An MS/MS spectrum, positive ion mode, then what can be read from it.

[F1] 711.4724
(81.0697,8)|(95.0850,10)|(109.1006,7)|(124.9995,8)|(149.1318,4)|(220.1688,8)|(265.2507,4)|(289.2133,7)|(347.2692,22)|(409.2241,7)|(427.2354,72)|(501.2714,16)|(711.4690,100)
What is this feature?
Low-mass fragments fit 149.1318 C11H17+, 109.1006 C8H13+, 95.0850 C7H11+, 81.0697 C6H9+. Retention time: 1142 s.

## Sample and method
Sample origin: Alteromonas
MS platform: impact II
Preparation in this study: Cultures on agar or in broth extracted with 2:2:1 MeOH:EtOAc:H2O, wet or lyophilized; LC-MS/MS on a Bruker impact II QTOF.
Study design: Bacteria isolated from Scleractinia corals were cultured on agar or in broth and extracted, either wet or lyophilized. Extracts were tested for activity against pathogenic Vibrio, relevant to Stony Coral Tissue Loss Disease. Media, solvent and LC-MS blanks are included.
Medium: agar
Extract: Lyophilized
Strain: Cnat-3-28
Dataset: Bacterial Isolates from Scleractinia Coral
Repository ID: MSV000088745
